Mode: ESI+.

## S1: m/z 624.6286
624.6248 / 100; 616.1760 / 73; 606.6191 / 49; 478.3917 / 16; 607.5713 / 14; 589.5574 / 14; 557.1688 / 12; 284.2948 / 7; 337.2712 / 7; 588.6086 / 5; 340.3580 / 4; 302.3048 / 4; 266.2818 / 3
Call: Composition C40H82NO3+; not identified further. This scan alone may not settle the call. Eluted at 8.7 min.

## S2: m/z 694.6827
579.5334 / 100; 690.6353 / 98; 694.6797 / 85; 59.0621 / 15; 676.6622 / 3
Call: Likely inorganic or metal-containing ion. Eluted at 8.7 min.

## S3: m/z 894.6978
894.6953 / 100 C52H97NO8P+ (precursor); 579.5329 / 28 C37H71O4+; 694.6782 / 18; 184.0719 / 12 C9H12O4+•; 694.5415 / 4 C37H77NO8P+; 690.6307 / 3; 891.8598 / 1
Call: Probably PC 44:4, C52H96NO8P, as [M+H]+. Eluted at 8.7 min.

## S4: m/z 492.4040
102.1277 / 100 C6H16N+; 492.4079 / 24 C30H54NO4+ (precursor); 475.2958 / 11; 363.1749 / 9; 307.1089 / 5; 419.2340 / 4; 60.0831 / 3
Call: Tentative composition C30H54NO4+. This scan alone may not settle the call. Eluted at 8.8 min.

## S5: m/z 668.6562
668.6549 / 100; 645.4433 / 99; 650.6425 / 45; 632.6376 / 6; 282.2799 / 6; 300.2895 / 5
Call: Tentative composition C42H86NO4+. Eluted at 8.8 min.

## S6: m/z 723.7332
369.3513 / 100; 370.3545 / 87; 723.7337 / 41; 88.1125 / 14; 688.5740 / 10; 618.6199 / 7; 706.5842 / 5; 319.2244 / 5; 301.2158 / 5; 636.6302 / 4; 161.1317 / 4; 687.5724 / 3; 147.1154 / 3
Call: Formula candidates: C46H95N2O3+, score 0.51. If right, neutral C46H94N2O3, [M+H]+. Under C46H95N2O3+: peaks explained: 369.3513 C27H45+, 88.1125 C5H14N+. Eluted at 8.8 min.

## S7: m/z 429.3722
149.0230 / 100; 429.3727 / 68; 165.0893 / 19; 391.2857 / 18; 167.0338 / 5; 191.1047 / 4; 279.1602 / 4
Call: Composition C29H49O2+; not identified further. This scan alone may not settle the call. Much of the strong signal is not assigned to this ion. Eluted at 8.8 min.

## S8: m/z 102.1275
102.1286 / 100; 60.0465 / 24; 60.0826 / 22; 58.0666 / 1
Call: Tentative composition C6H16N+. Eluted at 8.8 min.

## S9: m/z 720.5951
369.3510 / 100 C27H45+; 383.3299 / 32 C27H43O+; 579.5344 / 16 C37H71O4+; 335.2206 / 13 C20H31O4+; 703.5642 / 12 C47H75O4+ (loss of NH3); 317.2117 / 11 C20H29O3+
Call: Tentatively CCCCCC(O)C=CC1C(=O)C=CC1CC=CCCCC(=O)OC1CCC2(C)C(=CCC3C2CCC2(C)C(C(C)CCCC(C)C)CCC32)C1 (C47H74O4, [M+NH4]+). Eluted at 8.8 min.
Possible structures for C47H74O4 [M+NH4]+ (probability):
CCCCCC(O)C=CC1C(=O)C=CC1CC=CCCCC(=O)OC1CCC2(C)C(=CCC3C2CCC2(C)C(C(C)CCCC(C)C)CCC32)C1, p=60%
not listed, p=40%

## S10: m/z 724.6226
724.6233 / 100 C47H82NO4+ (precursor); 369.3516 / 38 C27H45+; 370.3546 / 7; 579.5358 / 6 C37H71O4+; 720.5554 / 6; 720.5905 / 5; 371.3574 / 5; 720.6230 / 4; 335.2215 / 3 C20H31O4+; 720.6957 / 2; 317.2148 / 2; 703.5551 / 2; 355.1907 / 1; 356.1884 / 1; 707.5205 / 1; 383.3289 / 1; 229.1959 / 1
Call: Probably CE 20:3;O2, C47H78O4, as [M+NH4]+. Eluted at 8.9 min.

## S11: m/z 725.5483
725.5477 / 100 C47H74NaO4+ (precursor); 357.2029 / 10 C20H30NaO4+; 369.3527 / 3 C27H45+; 370.3559 / 2; 88.1127 / 1; 335.1222 / 1; 413.2660 / 1 C24H38NaO4+; 723.2266 / 1; 371.3608 / 1; 720.5596 / 1; 355.1871 / 1 C20H28NaO4+
Call: Tentatively CCCCCC(O)C=CC1C(=O)C=CC1CC=CCCCC(=O)OC1CCC2(C)C(=CCC3C2CCC2(C)C(C(C)CCCC(C)C)CCC32)C1 (C47H74O4, [M+Na]+). Eluted at 8.9 min.
Possible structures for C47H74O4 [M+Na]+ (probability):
CCCCCC(O)C=CC1C(=O)C=CC1CC=CCCCC(=O)OC1CCC2(C)C(=CCC3C2CCC2(C)C(C(C)CCCC(C)C)CCC32)C1, p=69%
not listed, p=31%

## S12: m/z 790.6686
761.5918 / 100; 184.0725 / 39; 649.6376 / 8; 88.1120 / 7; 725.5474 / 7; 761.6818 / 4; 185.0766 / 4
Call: Tentative composition C45H93NO7P+. Eluted at 8.9 min.

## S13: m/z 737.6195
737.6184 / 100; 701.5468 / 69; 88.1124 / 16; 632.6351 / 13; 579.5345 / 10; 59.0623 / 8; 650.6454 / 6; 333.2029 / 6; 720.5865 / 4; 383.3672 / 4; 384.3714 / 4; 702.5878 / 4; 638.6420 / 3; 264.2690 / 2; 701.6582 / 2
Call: Composition C47H81N2O4+; not identified further. This ion alone may not settle the call. Eluted at 8.9 min.

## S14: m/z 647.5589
647.5581 / 100 C39H76NaO5+ (precursor); 607.5662 / 18; 612.5971 / 16; 341.3044 / 5 C21H41O3+; 642.5997 / 2; 332.3203 / 2; 360.3502 / 1
Call: Tentative composition C39H76NaO5+. Eluted at 8.9 min.

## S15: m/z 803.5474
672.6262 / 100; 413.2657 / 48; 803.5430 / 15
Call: Tentative composition C48H76NaO8+. This scan alone may not settle the call. Much of the strong signal is not assigned to this ion. Eluted at 9.0 min.

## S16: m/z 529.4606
529.4618 / 100 C35H61O3+ (precursor); 235.1681 / 13 C15H23O2+; 487.4493 / 11 C33H59O2+ (loss of C2H2O); 219.1733 / 9 C15H23O+; 259.1695 / 2 C17H23O2+; 512.3517 / 2; 417.3346 / 2 C27H45O3+; 161.0947 / 2; 473.3991 / 2 C31H53O3+ (loss of C4H8); 233.1895 / 2 C16H25O+; 165.0544 / 1 C9H9O3+; 203.1068 / 1 C13H15O2+; 221.1154 / 1; 179.1059 / 1 C11H15O2+; 149.0568 / 1; 163.1096 / 1; 167.0673 / 1; 57.0721 / 1
Call: Tentative composition C35H61O3+. Eluted at 9.0 min.
Possible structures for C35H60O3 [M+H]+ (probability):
CCCCCCCCCCCCCCCCCCOC(=O)C=Cc1cc(C(C)(C)C)c(O)c(C(C)(C)C)c1, p=12%
not listed, p=88%

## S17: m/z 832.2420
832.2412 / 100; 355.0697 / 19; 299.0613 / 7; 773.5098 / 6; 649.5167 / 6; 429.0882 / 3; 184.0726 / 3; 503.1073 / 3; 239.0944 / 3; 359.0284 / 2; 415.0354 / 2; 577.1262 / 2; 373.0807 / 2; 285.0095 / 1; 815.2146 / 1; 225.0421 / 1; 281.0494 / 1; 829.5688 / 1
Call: Likely siloxane background ion. This scan alone may not settle the call. Eluted at 9.1 min.

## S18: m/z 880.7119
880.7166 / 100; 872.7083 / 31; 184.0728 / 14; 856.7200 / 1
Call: Tentative composition C52H99NO7P+. Eluted at 9.1 min.

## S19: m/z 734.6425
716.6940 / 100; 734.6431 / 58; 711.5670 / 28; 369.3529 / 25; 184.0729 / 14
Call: Tentative composition C49H84NO3+. This scan alone may not settle the call. Much of the strong signal is not assigned to this ion. Eluted at 9.3 min.

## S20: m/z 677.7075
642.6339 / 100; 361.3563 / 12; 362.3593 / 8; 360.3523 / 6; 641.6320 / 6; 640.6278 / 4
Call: Likely inorganic or metal-containing ion. Eluted at 9.3 min.

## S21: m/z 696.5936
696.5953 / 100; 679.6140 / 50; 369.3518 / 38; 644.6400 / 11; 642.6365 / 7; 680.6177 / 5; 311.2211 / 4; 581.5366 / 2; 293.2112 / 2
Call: Likely formula C45H74O4 ([M+NH4]+, ion C45H78NO4+). Eluted at 9.3 min.

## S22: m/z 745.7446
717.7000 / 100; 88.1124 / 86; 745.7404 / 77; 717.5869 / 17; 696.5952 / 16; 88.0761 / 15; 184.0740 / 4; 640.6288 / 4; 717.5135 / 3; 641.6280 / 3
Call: Fragments with one fitting formula: 88.1124 C5H14N+, 88.0761 C4H10NO+. Eluted at 9.3 min.

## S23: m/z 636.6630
636.6653 / 100 C42H86NO2+ (precursor); 618.6562 / 27 C42H84NO+ (loss of H2O); 268.3003 / 22 C18H38N+; 368.3891 / 9 C24H50NO+; 286.3109 / 4 C18H40NO+; 619.6399 / 2 C42H83O2+ (loss of NH3); 562.5994 / 1; 601.5242 / 1; 556.4358 / 1
Call: [M+H]+ of C42H85NO2; a weak lead is N-[(2S,3R)-3-hydroxyoctadecan-2-yl]tetracosanamide, CCCCCCCCCCCCCCCCCCCCCCCC(=O)NC(C)C(O)CCCCCCCCCCCCCCC or something close to it. Eluted at 9.4 min.
Possible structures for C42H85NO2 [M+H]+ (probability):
N-[(2S,3R)-3-hydroxyoctadecan-2-yl]tetracosanamide, CCCCCCCCCCCCCCCCCCCCCCCC(=O)NC(C)C(O)CCCCCCCCCCCCCCC, p=53%
N-(1-hydroxyoctadecan-2-yl)tetracosanamide, CCCCCCCCCCCCCCCCCCCCCCCC(=O)NC(CO)CCCCCCCCCCCCCCCC, p=5%
not listed, p=42%

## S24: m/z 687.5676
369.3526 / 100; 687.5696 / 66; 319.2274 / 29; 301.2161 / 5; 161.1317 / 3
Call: Formula candidates: C40H80O6P+, score 0.68; C42H75N2O5+, score 0.19. If right, neutral C40H79O6P, [M+H]+. Under C40H80O6P+: fragment formulas: 369.3526 C27H45+, 319.2274 C20H31O3+, 301.2161 C20H29O2+. Eluted at 9.4 min.

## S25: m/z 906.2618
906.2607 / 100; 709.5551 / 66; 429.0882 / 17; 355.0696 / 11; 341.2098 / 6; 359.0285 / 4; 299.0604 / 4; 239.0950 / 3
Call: Likely siloxane background ion. This scan alone may not settle the call. Eluted at 9.4 min.

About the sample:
Organism: Mus musculus
Preparation in this study: Plasma from 10-month-old offspring analysed by untargeted QTOF LC-MS; pooled plasma, experiment pool and lipid standard runs included.
Time: 10 months
Material: plasma
Treatment: maternal Mediterranean diet plus BPA
Title: Metabolomics Workbench ST000670 - GNPS - Exposure to high fat diets and bisphenol
Keywords: Metabolomics Workbench, ST000670, MS analysis
